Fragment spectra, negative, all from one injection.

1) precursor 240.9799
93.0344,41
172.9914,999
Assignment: Tentative formulas, best first: C9H5O6S- (86% of fragment height). If right, neutral C9H6O6S, [M-H]-. Collision energy 20.

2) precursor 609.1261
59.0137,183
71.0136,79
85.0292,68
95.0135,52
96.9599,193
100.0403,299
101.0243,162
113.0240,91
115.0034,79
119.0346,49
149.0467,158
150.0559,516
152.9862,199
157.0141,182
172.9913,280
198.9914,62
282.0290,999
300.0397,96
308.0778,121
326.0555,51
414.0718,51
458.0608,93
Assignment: Small ions: 115.0034 C4H3O4-, 113.0240 C5H5O3-, 101.0243 C4H5O3-, 100.0403 C4H6NO2-, 95.0135 C5H3O2-, 85.0292 C4H5O2-, 71.0136 C3H3O2-, 59.0137 C2H3O2-. Collision energy 40.

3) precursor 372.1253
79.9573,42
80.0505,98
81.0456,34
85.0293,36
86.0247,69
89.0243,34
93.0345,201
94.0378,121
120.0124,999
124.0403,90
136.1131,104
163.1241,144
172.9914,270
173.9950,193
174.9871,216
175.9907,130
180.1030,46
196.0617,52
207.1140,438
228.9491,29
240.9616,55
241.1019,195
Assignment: Small ions: 136.1131 C9H14N-, 86.0247 C3H4NO2-, 80.0505 C5H6N-. Collision energy 40.

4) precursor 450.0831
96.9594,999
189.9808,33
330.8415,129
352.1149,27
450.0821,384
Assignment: Reads as inorganic or metal-containing ion. Collision energy 10.

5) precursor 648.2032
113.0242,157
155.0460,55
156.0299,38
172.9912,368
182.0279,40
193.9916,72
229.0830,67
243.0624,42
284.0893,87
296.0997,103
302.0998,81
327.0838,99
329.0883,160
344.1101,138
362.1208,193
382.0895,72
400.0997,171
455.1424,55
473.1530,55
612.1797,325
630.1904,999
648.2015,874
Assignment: Mass differences fit H2O to 630.1904, 2 H2O to 612.1797. Tentative formulas, best first: C27H33F3N3O12- (100% of fragment height); C33H34N3O9S- (100% of fragment height). If right, neutral C27H34F3N3O12, [M-H]-. Assuming C27H33F3N3O12-: assigned ions: 630.1904 C27H31F3N3O11-, 612.1797 C27H29F3N3O10-, 182.0279 C5H6F2NO4-, 172.9912 C3H3F2O6-, 155.0460 C6H7N2O3-, 113.0242 C5H5O3-. Collision energy 20.

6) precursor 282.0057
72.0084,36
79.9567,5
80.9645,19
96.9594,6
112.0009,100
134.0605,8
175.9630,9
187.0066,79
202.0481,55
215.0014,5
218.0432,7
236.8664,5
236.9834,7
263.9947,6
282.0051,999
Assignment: Mass differences fit SO3 to 202.0481. Small ions: 72.0084 C2H2NO2-. Collision energy 25.

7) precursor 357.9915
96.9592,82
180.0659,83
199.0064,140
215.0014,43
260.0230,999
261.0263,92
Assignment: Tentative formulas, best first: C9H12NO10S2- (96% of fragment height). If right, neutral C9H13NO10S2, [M-H]-. Assuming C9H12NO10S2-: fragment formulas: 260.0230 C9H10NO6S-, 215.0014 C8H7O5S-, 199.0064 C8H7O4S-, 180.0659 C9H10NO3-, 96.9592 HO4S-. Collision energy 30.

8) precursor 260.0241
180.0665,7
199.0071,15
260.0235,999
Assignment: Likely formula C9H11NO6S ([M-H]-, ion C9H10NO6S-). Collision energy 10.
Possible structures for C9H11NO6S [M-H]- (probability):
- tyrosine O-sulfate, NC(Cc1ccc(OS(=O)(=O)O)cc1)C(=O)O 0.21
- something else 0.79
Peak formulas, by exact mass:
- 180.0665: C9H10NO3- (SO3 lost)
- 199.0071: C8H7O4S- (CH3NO2 lost)
- 260.0235: C9H10NO6S- precursor

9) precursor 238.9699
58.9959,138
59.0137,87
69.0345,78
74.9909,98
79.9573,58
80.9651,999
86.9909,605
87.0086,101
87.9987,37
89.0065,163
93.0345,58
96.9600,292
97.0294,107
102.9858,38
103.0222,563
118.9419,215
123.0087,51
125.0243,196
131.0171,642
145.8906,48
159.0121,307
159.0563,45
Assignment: Mass differences fit SO3 to 159.0121. Tentative formulas, best first: C6H7O6S2- (90% of fragment height). If right, neutral C6H8O6S2, [M-H]-. Assuming C6H7O6S2-: assigned ions: 159.0121 C6H7O3S-, 131.0171 C5H7O2S-, 125.0243 C6H5O3-, 103.0222 C4H7OS-, 97.0294 C5H5O2-, 96.9600 HO4S-, 93.0345 C6H5O-, 89.0065 C3H5OS-, 87.0086 C3H3O3-, 86.9909 C3H3OS-, 80.9651 HO3S-, 74.9909 C2H3OS-, 69.0345 C4H5O-, 59.0137 C2H3O2-, 58.9959 C2H3S-. Collision energy 40.

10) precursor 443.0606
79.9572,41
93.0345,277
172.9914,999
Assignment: Tentative formulas, best first: C17H19N2O8S2- (95% of fragment height). Collision energy 40.

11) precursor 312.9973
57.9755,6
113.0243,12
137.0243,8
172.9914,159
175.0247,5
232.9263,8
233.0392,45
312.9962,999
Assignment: Mass differences fit SO3 to 233.0392. Small ions: 113.0243 C5H5O3-. Tentative formulas, best first: C11H9N2O5S2- (85% of fragment height). Collision energy 15.

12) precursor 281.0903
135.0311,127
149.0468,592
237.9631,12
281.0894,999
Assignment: Best ion formula, uncertain: C11H13N4O5-. Collision energy 20.
Peak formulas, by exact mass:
- 135.0311: C5H3N4O-
- 149.0468: C6H5N4O-
- 281.0894: C11H13N4O5- precursor

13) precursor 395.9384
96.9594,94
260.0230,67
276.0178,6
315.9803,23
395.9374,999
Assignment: Reads as inorganic or metal-containing ion. Collision energy 20.

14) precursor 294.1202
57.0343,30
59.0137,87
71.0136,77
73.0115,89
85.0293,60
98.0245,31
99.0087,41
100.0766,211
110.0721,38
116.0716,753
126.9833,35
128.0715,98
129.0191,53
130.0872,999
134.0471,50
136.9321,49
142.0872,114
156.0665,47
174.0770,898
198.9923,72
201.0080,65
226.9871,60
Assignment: Likely formula C11H21NO8 ([M-H]-, ion C11H20NO8-). Likely class: Carboxylic acids and derivatives. Collision energy 40.
Possible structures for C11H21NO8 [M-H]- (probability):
- CC(C)C(NC(=O)C(O)C(O)C(O)C(O)CO)C(=O)O 0.45
- CC(C)C(NOC1C(O)C(O)OC(CO)C1O)C(=O)O 0.03
- something else 0.52
Peak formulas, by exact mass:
- 59.0137: C2H3O2-
- 71.0136: C3H3O2-
- 85.0293: C4H5O2-
- 99.0087: C4H3O3-
- 100.0766: C5H10NO-
- 116.0716: C5H10NO2-
- 128.0715: C6H10NO2-
- 129.0191: C5H5O4-
- 130.0872: C6H12NO2-
- 134.0471: C4H8NO4-
- 142.0872: C7H12NO2-
- 156.0665: C7H10NO3-
- 174.0770: C7H12NO4-

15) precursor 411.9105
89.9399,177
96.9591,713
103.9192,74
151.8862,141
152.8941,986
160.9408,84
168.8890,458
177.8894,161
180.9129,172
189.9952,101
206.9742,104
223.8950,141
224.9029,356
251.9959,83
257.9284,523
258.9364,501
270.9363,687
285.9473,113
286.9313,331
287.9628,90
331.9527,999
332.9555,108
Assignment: Likely formula C10H7NO11S3 ([M-H]-, ion C10H6NO11S3-). Likely class: Naphthalenes. Collision energy 50.
Possible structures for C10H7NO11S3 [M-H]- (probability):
- 8-nitronaphthalene-1,3,6-trisulfonic acid, O=[N+]([O-])c1cc(S(=O)(=O)O)cc2cc(S(=O)(=O)O)cc(S(=O)(=O)O)c12 0.17
- O=Nc1c(S(=O)(=O)O)cc2cc(S(=O)(=O)O)ccc2c1OS(=O)(=O)O (in silico) 0.05
- O=Nc1c(OS(=O)(=O)O)c(S(=O)(=O)O)cc2cc(S(=O)(=O)O)ccc12 (in silico) 0.05
- 8-nitronaphthalene-1,3,5-trisulfonic acid, O=[N+]([O-])c1ccc(S(=O)(=O)O)c2cc(S(=O)(=O)O)cc(S(=O)(=O)O)c12 0.04
- something else 0.69
Peak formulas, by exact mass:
- 96.9591: HO4S-
- 287.9628: C9H6NO6S2-
- 331.9527: C10H6NO8S2- (SO3 lost)

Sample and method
Organism listed for the study: Homo sapiens
Data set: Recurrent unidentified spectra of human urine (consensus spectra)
